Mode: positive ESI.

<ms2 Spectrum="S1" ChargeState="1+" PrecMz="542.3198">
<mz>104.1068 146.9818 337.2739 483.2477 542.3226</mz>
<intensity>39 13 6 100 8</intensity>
<assignment>"C5H14NO+" "C2H5NaO4P+" "C21H37O3+" "C23H41NaO7P+ loss of C3H9N" "C26H50NNaO7P+ (precursor)"</assignment>
</ms2>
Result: C26H50NNaO7P+; most likely C26H50NO7P as [M+Na]+. No structure assigned. Class: Glycerophospholipids. Elutes at 430 s.

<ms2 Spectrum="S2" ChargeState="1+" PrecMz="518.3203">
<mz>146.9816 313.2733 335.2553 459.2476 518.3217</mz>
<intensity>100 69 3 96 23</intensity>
<assignment>"C2H5NaO4P+" "C19H37O3+" "" "C21H41NaO7P+ loss of C3H9N" "C24H50NNaO7P+ (precursor)"</assignment>
</ms2>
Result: A weak lead: LPC 16:0, C24H50NO7P, [M+Na]+. Elutes at 432 s.

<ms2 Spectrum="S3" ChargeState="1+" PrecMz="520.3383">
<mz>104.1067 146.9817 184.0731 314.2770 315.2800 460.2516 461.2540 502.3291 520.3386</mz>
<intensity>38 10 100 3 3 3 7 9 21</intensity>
<assignment>"C5H14NO+" "" "C5H15NO4P+" "" "" "" "" "C26H49NO6P+ loss of H2O" "C26H51NO7P+ (precursor)"</assignment>
</ms2>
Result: A weak lead: LPC 18:2, C26H50NO7P, [M+H]+. Elutes at 433 s.

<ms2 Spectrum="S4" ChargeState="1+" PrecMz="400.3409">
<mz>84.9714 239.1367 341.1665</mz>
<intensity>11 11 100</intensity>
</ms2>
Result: Tentative composition C23H46NO4+. Some main peaks are unassigned, so the spectrum may be mixed. Elutes at 436 s.

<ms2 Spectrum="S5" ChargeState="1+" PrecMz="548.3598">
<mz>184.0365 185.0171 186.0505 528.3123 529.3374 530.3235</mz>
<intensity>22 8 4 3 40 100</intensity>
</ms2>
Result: A weak lead: LPC 20:3, C28H52NO7P, [M+H]+. The selected precursor is its M+2 isotope peak. Elutes at 436 s.

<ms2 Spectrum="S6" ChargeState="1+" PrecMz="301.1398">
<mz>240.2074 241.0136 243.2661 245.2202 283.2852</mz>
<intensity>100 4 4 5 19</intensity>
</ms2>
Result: Ion formula C16H22NaO4+; adduct and structure open. Another ion of the same compound would help confirm this. Elutes at 440 s.

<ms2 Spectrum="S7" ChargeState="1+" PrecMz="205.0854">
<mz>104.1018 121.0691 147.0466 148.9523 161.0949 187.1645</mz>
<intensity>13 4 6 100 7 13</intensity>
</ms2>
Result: Tentative composition C12H13O3+. A better scan would help confirm this. Some main peaks are unassigned, so the spectrum may be mixed. Elutes at 444 s.

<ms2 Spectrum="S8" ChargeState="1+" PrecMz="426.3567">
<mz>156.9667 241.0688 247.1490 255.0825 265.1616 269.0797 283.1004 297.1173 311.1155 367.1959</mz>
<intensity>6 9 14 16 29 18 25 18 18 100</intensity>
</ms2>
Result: Ion formula C25H48NO4+; adduct and structure open. A better scan would help confirm this. Some main peaks are unassigned, so the spectrum may be mixed. Elutes at 447 s.

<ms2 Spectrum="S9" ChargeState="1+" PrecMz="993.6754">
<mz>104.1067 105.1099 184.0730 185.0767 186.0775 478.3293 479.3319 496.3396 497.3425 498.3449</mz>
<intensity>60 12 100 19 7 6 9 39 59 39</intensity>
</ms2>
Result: Tentative composition C48H101N2O14P2+. The selected precursor is its M+2 isotope peak. Elutes at 453 s.

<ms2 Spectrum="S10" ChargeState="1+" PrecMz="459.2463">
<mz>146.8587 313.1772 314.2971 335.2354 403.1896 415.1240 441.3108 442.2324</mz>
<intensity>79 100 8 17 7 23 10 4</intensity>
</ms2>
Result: Tentative composition C21H41NaO7P+. A better scan would help confirm this. Elutes at 457 s.

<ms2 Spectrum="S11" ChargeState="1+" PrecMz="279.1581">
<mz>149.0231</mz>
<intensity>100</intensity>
<assignment>"C8H5O3+"</assignment>
</ms2>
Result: Tentatively Dibutyl phthalate, CCCCOC(=O)c1ccccc1C(=O)OCCCC or a related isomer (C16H22O4, [M+H]+). Class: Benzene and substituted derivatives. Elutes at 457 s.
Chance of each structure for C16H22O4 [M+H]+: Dibutyl phthalate, CCCCOC(=O)c1ccccc1C(=O)OCCCC 52%; Diisobutyl phthalate, CC(C)COC(=O)c1ccccc1C(=O)OCC(C)C 7%; MEHP, CCCCC(CC)COC(=O)c1ccccc1C(=O)O 5%; other 36%

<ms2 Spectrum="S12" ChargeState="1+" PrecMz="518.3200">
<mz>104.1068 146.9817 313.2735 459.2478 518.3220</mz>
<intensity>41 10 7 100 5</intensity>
<assignment>"C5H14NO+" "C2H5NaO4P+" "C19H37O3+" "C21H41NaO7P+ loss of C3H9N" "C24H50NNaO7P+ (precursor)"</assignment>
</ms2>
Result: Probably LPC 16:0, C24H50NO7P, as [M+Na]+. Elutes at 460 s.

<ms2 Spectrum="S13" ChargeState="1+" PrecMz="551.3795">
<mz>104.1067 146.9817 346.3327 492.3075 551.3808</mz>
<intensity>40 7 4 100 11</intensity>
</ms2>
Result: Losses from the precursor: C3H9N to 492.3075. Low-mass fragments fit 104.1067 C5H14NO+. Elutes at 462 s.

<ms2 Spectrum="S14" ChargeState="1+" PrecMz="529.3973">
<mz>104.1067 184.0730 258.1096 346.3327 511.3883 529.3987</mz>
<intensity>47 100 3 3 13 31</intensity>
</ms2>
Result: Losses from the precursor: H2O to 511.3883. Ranked ion formulas (unconfirmed): C32H53N2O4+ 0.76; C25H58N2O7P+ 0.09. The first would be C32H52N2O4 as [M+H]+. Under C32H53N2O4+: fragment formulas: 511.3883 C32H51N2O3+, 104.1067 C5H14NO+. Elutes at 464 s.

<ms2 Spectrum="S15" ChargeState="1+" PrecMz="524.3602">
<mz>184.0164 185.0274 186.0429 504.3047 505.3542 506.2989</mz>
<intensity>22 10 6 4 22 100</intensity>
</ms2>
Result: Ion formula C26H53NO7P+; adduct and structure open. The selected precursor is its M+2 isotope peak. Elutes at 464 s.

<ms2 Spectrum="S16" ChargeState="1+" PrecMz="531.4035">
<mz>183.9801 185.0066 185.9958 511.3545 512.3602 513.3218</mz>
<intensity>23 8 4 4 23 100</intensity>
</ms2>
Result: Tentative composition C33H55O5+. A better scan would help confirm this. Some main peaks are unassigned, so the spectrum may be mixed. Elutes at 465 s.

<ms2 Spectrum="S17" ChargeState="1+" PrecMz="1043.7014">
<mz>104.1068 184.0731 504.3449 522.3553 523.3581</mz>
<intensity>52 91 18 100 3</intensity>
<assignment>"C5H14NO+" "C5H15NO4P+" "" "" ""</assignment>
</ms2>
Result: Ion formula C52H105N2O14P2+; adduct and structure open. Class: Glycerophospholipids. Elutes at 467 s.

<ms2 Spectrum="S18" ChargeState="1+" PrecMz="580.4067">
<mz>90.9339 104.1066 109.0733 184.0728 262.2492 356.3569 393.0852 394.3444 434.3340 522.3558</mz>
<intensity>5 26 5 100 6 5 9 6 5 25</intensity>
<assignment>"" "C5H14NO+" "" "C5H15NO4P+" "C13H32N3O2+" "" "" "C21H49NO3P+" "" "C26H53NO7P+ loss of C2H6N2"</assignment>
</ms2>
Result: Tentative composition C28H59N3O7P+. Elutes at 467 s.

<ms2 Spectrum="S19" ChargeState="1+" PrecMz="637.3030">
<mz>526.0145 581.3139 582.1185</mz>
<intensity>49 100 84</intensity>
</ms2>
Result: Tentative composition C33H51O8P2+. Another ion of the same compound would help confirm this. Some main peaks are unassigned, so the spectrum may be mixed. Elutes at 470 s.

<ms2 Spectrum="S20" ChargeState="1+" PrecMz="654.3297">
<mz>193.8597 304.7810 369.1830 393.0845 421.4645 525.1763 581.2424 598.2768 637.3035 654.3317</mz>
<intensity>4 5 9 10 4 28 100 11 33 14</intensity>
<assignment>"" "" "C19H30O5P+" "C15H23O8P2+" "" "" "C29H43O8P2+ loss of C4H11N" "" "C33H51O8P2+ loss of NH3" "C33H54NO8P2+ (precursor)"</assignment>
</ms2>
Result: Tentative composition C33H54NO8P2+. Elutes at 471 s.
Chance of each structure for C33H50O8P2 [M+NH4]+: CC(C)(C)c1ccc(OP2(=O)OCC3(CO2)COP(=O)(Oc2ccc(C(C)(C)C)cc2C(C)(C)C)OC3)c(C(C)(C)C)c1 33%; other 67%

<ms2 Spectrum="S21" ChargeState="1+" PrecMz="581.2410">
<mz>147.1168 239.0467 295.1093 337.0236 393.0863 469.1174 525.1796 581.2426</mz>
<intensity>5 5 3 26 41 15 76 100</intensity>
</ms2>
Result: Losses from the precursor: C4H8 to 525.1796. Low-mass fragments fit 147.1168 C11H15+. Ranked ion formulas (unconfirmed): C29H43O8P2+ 0.25. Elutes at 475 s.

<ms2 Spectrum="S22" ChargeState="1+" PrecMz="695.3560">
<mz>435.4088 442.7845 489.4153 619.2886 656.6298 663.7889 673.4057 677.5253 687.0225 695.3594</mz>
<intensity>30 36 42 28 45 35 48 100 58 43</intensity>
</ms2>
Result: Tentative composition C35H57N2O8P2+. Another ion of the same compound would help confirm this. Elutes at 482 s.

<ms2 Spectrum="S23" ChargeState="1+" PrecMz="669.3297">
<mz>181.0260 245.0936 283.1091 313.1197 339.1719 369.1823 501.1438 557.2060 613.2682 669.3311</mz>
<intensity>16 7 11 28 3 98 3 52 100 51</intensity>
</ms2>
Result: Losses from the precursor: C4H8 to 613.2682. Ranked ion formulas (unconfirmed): C34H55O9P2+ 0.28. Elutes at 489 s.

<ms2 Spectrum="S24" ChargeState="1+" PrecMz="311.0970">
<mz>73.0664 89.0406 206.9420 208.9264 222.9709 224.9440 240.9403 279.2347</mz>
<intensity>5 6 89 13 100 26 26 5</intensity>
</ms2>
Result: Reads as siloxane background ion. A better scan would help confirm this. Elutes at 491 s.

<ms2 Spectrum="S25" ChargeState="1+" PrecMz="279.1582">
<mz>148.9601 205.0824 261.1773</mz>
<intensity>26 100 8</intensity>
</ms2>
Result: Tentative composition C16H23O4+. Some main peaks are unassigned, so the spectrum may be mixed. Elutes at 497 s.

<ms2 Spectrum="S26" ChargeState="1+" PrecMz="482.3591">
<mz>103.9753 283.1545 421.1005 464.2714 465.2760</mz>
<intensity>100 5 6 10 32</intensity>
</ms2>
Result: Ion formula C24H53NO6P+; adduct and structure open. A better scan would help confirm this. Elutes at 502 s.

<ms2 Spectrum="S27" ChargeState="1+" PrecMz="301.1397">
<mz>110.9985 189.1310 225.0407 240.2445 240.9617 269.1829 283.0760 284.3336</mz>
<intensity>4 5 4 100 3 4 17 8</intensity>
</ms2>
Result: Ion formula C16H22NaO4+; adduct and structure open. Another ion of the same compound would help confirm this. Elutes at 503 s.

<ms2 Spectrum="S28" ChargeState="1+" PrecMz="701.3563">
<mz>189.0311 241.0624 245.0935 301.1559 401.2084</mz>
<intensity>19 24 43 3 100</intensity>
<assignment>"C7H10O4P+" "C11H14O4P+" "C11H18O4P+" "" "C20H34O6P+"</assignment>
</ms2>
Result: Tentative composition C35H59O10P2+. Elutes at 512 s.

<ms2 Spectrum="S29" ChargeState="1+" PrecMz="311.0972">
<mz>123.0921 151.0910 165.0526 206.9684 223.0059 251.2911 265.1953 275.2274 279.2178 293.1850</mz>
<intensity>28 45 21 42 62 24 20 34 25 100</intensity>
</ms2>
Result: Reads as siloxane background ion. A better scan would help confirm this. Elutes at 515 s.

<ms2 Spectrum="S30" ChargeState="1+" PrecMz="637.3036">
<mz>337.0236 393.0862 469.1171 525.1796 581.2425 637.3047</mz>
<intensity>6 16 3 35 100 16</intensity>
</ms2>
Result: Losses from the precursor: C4H8 to 581.2425. Ranked ion formulas (unconfirmed): C29H49O15+ 0.74. The first would be C29H48O15 as [M+H]+. Under C29H49O15+: fragments: 581.2425 C25H41O15+, 525.1796 C21H33O15+, 393.0862 C11H21O15+, 337.0236 C7H13O15+. Elutes at 520 s.

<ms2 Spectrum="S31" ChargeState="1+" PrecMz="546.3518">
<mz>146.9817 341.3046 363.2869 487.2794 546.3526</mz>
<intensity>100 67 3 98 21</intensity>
<assignment>"C2H5NaO4P+" "C21H41O3+" "" "C23H45NaO7P+ loss of C3H9N" "C26H54NNaO7P+ (precursor)"</assignment>
</ms2>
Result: Probably LPC 18:0, C26H54NO7P, as [M+Na]+. Elutes at 522 s.

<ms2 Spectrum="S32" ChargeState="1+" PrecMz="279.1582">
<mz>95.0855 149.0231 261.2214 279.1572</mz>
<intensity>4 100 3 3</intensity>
<assignment>"" "C8H5O3+" "" "C16H23O4+ (precursor)"</assignment>
</ms2>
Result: Tentatively Dibutyl phthalate, CCCCOC(=O)c1ccccc1C(=O)OCCCC or a related isomer (C16H22O4, [M+H]+). Class: Benzene and substituted derivatives. Elutes at 525 s.
Chance of each structure for C16H22O4 [M+H]+: Dibutyl phthalate, CCCCOC(=O)c1ccccc1C(=O)OCCCC 51%; Diisobutyl phthalate, CC(C)COC(=O)c1ccccc1C(=O)OCC(C)C 7%; MEHP, CCCCC(CC)COC(=O)c1ccccc1C(=O)O 5%; other 37%

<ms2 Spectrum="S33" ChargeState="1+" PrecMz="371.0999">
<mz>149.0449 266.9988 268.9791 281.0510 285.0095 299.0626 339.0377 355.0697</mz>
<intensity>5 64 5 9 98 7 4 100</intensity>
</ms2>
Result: Reads as siloxane background ion. A better scan would help confirm this. Elutes at 526 s.

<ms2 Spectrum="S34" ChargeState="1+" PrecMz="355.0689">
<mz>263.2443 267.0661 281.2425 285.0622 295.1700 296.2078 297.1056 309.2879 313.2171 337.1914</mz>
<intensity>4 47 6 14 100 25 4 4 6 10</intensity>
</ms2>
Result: Reads as siloxane background ion. A better scan would help confirm this. Elutes at 527 s.

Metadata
Instrument: LTQ Velos ETD
Study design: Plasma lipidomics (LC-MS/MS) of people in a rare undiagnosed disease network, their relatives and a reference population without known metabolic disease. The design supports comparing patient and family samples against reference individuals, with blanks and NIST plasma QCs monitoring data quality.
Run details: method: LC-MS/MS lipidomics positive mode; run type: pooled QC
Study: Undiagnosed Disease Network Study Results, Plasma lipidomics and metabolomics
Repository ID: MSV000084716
